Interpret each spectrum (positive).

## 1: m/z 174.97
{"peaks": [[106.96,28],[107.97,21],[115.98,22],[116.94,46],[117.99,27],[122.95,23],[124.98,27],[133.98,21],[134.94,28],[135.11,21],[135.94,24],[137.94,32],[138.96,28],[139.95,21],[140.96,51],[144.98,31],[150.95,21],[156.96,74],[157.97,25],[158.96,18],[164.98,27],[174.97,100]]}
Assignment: Likely inorganic or metal-containing ion. Confidence 0.65. Observed at 3.7 min.

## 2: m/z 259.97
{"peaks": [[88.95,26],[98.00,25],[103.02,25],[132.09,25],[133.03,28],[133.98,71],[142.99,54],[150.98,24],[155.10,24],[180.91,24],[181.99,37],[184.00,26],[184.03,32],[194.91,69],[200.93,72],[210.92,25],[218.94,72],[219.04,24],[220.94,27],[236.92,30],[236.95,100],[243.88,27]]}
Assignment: Likely inorganic or metal-containing ion. Confidence 0.65. Observed at 3.5 min.

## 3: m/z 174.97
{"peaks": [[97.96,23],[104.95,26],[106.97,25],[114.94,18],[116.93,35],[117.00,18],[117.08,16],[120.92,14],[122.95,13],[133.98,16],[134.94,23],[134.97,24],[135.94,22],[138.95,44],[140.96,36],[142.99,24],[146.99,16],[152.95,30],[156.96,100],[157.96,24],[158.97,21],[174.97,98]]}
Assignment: Likely inorganic or metal-containing ion. Confidence 0.65. Observed at 3.8 min.

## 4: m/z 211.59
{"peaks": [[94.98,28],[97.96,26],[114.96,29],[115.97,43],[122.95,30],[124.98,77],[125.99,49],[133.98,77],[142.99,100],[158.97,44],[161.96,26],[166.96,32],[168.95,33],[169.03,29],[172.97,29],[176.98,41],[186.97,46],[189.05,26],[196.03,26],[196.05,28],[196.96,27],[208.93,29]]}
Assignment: Likely inorganic or metal-containing ion. Confidence 0.65. Observed at 3.5 min.

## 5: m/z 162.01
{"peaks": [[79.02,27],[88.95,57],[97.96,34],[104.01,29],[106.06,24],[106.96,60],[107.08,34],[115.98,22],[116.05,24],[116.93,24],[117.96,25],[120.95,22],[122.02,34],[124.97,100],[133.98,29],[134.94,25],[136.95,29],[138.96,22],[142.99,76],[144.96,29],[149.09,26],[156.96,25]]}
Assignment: Likely inorganic or metal-containing ion. Confidence 0.65. Observed at 3.4 min.

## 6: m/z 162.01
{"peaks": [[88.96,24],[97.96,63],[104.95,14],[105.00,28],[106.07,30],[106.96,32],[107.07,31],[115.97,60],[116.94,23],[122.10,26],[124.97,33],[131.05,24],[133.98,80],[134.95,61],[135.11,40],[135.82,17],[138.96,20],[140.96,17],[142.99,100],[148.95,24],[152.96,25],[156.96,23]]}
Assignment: Likely inorganic or metal-containing ion. Confidence 0.65. Observed at 3.4 min.

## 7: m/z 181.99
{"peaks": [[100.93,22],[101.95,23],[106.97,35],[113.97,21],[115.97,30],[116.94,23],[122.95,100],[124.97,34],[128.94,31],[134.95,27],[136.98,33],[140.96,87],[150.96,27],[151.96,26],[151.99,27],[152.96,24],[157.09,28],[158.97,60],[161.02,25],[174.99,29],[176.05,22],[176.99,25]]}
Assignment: Likely inorganic or metal-containing ion. Confidence 0.65. Observed at 3.4 min.

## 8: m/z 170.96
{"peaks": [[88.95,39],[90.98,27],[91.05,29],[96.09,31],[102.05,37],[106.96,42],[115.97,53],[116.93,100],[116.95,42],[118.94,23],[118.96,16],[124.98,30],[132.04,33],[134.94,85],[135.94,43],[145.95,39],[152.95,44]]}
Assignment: Likely inorganic or metal-containing ion. Confidence 0.65. Observed at 3.4 min.

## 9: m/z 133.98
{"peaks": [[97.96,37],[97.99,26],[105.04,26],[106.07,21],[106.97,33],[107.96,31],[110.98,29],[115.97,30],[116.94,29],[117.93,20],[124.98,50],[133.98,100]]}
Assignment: Likely inorganic or metal-containing ion. Confidence 0.65. Observed at 3.2 min.

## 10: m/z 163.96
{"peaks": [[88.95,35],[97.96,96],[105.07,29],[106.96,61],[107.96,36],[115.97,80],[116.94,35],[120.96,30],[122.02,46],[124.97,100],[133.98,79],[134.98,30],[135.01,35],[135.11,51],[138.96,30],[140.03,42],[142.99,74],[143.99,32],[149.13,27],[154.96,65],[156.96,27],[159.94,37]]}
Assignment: Likely inorganic or metal-containing ion. Confidence 0.65. Observed at 3.4 min.

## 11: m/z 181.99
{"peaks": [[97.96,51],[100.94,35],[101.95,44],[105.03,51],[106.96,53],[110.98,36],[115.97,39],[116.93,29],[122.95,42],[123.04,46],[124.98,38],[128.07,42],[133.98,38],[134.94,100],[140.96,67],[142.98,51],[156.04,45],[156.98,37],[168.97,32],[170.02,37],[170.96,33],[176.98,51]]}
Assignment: Likely inorganic or metal-containing ion. Confidence 0.65. Observed at 3.1 min.

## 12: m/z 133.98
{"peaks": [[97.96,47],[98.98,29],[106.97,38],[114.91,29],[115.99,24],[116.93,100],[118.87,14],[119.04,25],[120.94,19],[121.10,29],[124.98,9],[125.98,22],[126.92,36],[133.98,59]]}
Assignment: Likely inorganic or metal-containing ion. Confidence 0.65. Observed at 3.2 min.

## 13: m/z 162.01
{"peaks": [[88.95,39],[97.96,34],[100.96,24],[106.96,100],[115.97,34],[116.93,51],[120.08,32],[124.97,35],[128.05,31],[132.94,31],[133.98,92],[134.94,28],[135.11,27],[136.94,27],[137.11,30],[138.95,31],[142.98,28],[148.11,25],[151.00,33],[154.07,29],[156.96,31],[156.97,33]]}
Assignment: Likely inorganic or metal-containing ion. Confidence 0.65. Observed at 3.1 min.

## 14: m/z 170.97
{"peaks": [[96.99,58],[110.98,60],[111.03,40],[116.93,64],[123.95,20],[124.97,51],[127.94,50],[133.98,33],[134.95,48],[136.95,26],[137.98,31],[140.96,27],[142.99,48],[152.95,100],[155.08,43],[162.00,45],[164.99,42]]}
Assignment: Likely inorganic or metal-containing ion. Confidence 0.65. Observed at 3.9 min.

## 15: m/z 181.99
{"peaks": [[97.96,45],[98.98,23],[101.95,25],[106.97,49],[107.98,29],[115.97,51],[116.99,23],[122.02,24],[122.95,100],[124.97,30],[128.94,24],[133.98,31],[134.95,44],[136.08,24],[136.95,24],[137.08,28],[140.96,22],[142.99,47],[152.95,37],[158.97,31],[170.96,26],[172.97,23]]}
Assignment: Likely inorganic or metal-containing ion. Confidence 0.65. Observed at 3.5 min.

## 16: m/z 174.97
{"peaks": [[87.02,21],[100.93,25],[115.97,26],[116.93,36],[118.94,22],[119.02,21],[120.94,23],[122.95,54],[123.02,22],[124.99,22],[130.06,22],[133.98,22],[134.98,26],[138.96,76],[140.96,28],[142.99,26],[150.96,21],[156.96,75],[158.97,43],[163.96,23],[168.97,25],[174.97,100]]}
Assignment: Likely inorganic or metal-containing ion. Confidence 0.65. Observed at 3.1 min.

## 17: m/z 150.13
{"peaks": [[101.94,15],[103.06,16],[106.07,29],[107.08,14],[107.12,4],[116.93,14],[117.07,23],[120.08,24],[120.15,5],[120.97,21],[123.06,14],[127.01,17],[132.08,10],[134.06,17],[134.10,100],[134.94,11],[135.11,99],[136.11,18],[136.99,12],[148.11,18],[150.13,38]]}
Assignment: Tentative composition C10H16N+. Observed at 3.3 min.

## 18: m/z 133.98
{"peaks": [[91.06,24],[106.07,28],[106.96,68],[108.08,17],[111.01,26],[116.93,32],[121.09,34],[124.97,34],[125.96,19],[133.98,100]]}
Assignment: Likely inorganic or metal-containing ion. A better scan would help confirm this. Confidence 0.64. Observed at 3.3 min.

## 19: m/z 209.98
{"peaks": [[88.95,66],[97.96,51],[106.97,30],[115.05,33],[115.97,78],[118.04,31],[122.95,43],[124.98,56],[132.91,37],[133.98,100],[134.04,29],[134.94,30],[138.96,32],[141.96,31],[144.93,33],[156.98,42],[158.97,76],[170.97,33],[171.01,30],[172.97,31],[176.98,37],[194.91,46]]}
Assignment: Likely inorganic or metal-containing ion. Confidence 0.65. Observed at 3.4 min.

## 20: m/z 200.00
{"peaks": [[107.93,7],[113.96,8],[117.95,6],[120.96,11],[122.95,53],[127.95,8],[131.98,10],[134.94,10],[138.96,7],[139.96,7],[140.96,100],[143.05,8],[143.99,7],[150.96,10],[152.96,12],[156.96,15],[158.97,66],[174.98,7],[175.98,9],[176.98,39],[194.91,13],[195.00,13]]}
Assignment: Likely inorganic or metal-containing ion. Confidence 0.80. Observed at 3.4 min.

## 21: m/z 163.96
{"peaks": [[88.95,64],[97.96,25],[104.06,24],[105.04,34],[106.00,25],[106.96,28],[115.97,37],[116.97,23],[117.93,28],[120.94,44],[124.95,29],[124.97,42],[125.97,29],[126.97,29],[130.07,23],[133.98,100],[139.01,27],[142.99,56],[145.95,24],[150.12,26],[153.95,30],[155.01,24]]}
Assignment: Likely inorganic or metal-containing ion. Confidence 0.65. Observed at 3.4 min.

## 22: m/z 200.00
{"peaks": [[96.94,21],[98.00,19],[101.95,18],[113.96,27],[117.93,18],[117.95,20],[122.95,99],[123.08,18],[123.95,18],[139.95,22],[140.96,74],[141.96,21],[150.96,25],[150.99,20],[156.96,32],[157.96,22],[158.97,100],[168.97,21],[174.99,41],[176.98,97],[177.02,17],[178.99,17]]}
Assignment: Likely inorganic or metal-containing ion. Confidence 0.65. Observed at 3.2 min.
